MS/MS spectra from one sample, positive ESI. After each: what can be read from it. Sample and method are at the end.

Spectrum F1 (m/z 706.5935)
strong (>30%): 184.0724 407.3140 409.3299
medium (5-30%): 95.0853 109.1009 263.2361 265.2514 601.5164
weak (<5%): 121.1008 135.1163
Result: Low-mass fragments fit 109.1009 C8H13+, 95.0853 C7H11+. It comes off at 3704 s.

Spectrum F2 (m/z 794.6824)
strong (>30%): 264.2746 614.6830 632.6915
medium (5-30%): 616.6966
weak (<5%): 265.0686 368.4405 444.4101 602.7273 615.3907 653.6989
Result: Tentative composition C48H92NO7+. It comes off at 3706 s.

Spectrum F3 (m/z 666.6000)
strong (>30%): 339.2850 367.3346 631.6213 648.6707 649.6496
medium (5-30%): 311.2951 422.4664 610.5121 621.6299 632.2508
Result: Tentative composition C41H80NO5+. Much of the strong signal is not assigned to this ion. It comes off at 3708 s.

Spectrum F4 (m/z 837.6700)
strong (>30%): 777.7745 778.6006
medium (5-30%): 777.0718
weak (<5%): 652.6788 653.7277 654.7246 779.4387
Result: Tentative composition C47H93N2NaO6P+. What was isolated is the M+2 isotope of that ion. It comes off at 3709 s.

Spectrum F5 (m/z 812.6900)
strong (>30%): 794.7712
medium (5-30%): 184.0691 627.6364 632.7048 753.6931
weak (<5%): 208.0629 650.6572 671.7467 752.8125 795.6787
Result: Tentative composition C48H94NO8+. Much of the strong signal is not assigned to this ion. It comes off at 3711 s.

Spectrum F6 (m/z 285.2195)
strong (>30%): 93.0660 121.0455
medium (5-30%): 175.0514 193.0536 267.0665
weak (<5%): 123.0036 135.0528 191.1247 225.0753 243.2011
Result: The ion is C20H29O+. A better scan would help confirm this. Much of the strong signal is not assigned to this ion. It comes off at 3721 s.

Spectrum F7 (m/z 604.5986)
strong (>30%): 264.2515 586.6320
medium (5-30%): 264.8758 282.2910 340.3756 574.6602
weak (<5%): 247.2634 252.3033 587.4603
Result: The ion is C40H78NO2+. A better scan would help confirm this. Much of the strong signal is not assigned to this ion. It comes off at 3722 s.

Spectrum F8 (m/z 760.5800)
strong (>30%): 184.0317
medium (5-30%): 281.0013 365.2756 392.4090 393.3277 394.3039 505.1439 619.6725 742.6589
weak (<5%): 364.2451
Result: The ion is C42H83NO8P+. A better scan would help confirm this. It comes off at 3725 s.

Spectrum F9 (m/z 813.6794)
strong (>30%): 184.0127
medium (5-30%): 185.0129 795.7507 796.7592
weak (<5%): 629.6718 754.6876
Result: Likely the lipid SM 42:2;O2 (C47H93N2O6P, [M+H]+). This ion alone may not settle the call. Confidence 0.89. It comes off at 3737 s.

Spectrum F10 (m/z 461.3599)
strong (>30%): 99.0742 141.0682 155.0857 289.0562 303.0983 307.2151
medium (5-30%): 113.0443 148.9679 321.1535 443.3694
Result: The ion is C29H49O4+. A better scan would help confirm this. Much of the strong signal is not assigned to this ion. It comes off at 3744 s.

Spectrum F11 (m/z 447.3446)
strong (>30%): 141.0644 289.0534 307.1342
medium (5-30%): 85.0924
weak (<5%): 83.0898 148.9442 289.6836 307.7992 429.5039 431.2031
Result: Tentative composition C28H47O4+. A better scan would help confirm this. Much of the strong signal is not assigned to this ion. It comes off at 3752 s.

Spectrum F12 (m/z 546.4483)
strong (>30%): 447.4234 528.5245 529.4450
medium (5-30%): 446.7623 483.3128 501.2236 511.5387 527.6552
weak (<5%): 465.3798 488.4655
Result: Tentative composition C34H60NO4+. A better scan would help confirm this. It comes off at 3757 s.

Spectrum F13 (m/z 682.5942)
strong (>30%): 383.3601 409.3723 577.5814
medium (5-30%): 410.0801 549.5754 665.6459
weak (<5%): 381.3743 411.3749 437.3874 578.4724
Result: The ion is C41H80NO6+. A better scan would help confirm this. It comes off at 3795 s.

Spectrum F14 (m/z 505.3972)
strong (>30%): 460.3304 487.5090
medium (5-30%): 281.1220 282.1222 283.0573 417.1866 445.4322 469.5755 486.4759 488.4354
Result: Reads as siloxane background ion. A better scan would help confirm this. Confidence 0.93. It comes off at 3803 s.

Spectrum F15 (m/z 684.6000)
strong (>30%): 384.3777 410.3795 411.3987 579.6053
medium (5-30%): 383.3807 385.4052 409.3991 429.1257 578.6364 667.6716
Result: Reads as siloxane background ion. A better scan would help confirm this. Confidence 0.93. It comes off at 3804 s.

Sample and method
Species: Mus musculus
MS platform: LTQ Orbitrap Velos
Preparation in this study: MPLEx chloroform/methanol extraction of homogenized lung; lipid (organic) phase analyzed by LC-MS/MS on LTQ Orbitrap Velos, positive mode.
This injection: time: 4 days; material: lung; method: lipidomics LC-MS/MS positive mode, LTQ Orbitrap Velos
Dataset: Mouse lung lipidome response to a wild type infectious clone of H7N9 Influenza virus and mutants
